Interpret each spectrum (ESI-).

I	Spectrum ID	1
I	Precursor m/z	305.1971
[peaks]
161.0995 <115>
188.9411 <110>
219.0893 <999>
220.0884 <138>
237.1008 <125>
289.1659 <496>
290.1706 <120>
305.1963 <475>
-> Tentative composition C15H29O6-. This scan alone may not settle the call. It comes off at 8.3 min.

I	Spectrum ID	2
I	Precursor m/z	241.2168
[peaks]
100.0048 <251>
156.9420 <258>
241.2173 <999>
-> Tentative composition C15H29O2-. This scan alone may not settle the call. It comes off at 8.4 min.

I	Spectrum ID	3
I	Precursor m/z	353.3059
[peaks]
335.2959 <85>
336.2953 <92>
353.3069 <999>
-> Likely formula C22H42O3 ([M-H]-, ion C22H41O3-). It comes off at 8.5 min.

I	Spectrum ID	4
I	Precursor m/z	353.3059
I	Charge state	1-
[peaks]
227.1663 <37> <C13H23O3- (loss of C9H18)>
335.2950 <81> <C22H39O2- (loss of H2O)>
336.3039 <36>
353.3057 <999> <C22H41O3- (precursor)>
-> Likely formula C22H42O3 ([M-H]-, ion C22H41O3-). It comes off at 8.5 min.

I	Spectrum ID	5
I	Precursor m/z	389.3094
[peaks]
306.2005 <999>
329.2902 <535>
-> Tentative composition C22H45O3S-. Another ion of the same compound would help confirm this. Much of the strong signal is not assigned to this ion. It comes off at 8.6 min.

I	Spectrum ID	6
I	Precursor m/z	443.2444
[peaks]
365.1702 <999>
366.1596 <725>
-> Ion formula C26H35O6-; adduct and structure open. This scan alone may not settle the call. Much of the strong signal is not assigned to this ion. It comes off at 8.7 min.

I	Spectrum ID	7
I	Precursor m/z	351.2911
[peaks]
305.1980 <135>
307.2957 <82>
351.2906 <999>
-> Ion formula C22H39O3-; adduct and structure open. This scan alone may not settle the call. It comes off at 8.8 min.

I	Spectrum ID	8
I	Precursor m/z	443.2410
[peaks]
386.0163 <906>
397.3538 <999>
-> Tentative composition C20H40ClO8-. Another ion of the same compound would help confirm this. Much of the strong signal is not assigned to this ion. It comes off at 8.8 min.

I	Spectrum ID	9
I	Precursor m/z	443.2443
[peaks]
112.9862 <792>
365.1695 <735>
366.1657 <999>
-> Ion formula C26H35O6-; adduct and structure open. This scan alone may not settle the call. Much of the strong signal is not assigned to this ion. It comes off at 8.8 min.

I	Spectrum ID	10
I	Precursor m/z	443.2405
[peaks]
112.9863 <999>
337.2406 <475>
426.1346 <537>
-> Tentative composition C24H40ClO3S-. Another ion of the same compound would help confirm this. Much of the strong signal is not assigned to this ion. It comes off at 8.9 min.

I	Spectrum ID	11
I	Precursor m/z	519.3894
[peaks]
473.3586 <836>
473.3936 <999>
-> Tentative composition C28H55O8-. This scan alone may not settle the call. Much of the strong signal is not assigned to this ion. It comes off at 8.9 min.

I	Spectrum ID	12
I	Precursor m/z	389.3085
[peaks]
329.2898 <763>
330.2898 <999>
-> Ion formula C25H41O3-; adduct and structure open. This scan alone may not settle the call. It comes off at 8.9 min.

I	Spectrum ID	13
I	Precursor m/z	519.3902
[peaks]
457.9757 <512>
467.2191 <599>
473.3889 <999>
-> Ion formula C28H55O8-; adduct and structure open. This scan alone may not settle the call. Much of the strong signal is not assigned to this ion. It comes off at 9.0 min.

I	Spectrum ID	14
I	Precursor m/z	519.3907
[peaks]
126.9034 <473>
473.3832 <999> <C27H53O6- (loss of CH2O2)>
-> Tentative composition C28H55O8-. It comes off at 9.0 min.

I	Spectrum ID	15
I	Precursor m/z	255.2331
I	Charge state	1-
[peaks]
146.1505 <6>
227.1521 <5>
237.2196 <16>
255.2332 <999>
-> Tentative composition C16H31O2-. It comes off at 9.0 min.

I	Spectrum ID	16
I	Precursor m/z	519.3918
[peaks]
467.2240 <500>
473.3852 <999> <C27H53O6- (loss of CH2O2)>
-> Ion formula C28H55O8-; adduct and structure open. This scan alone may not settle the call. It comes off at 9.0 min.

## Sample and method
Instrument: Bruker timsTOF
Run type: blank
Project: Seasonal Signatures in Asparagopsis taxiformis (Rhodophyta) Holobiont: Linking Epiphytic Microbial Communities, Metabolite Profiles, and Bioactivity
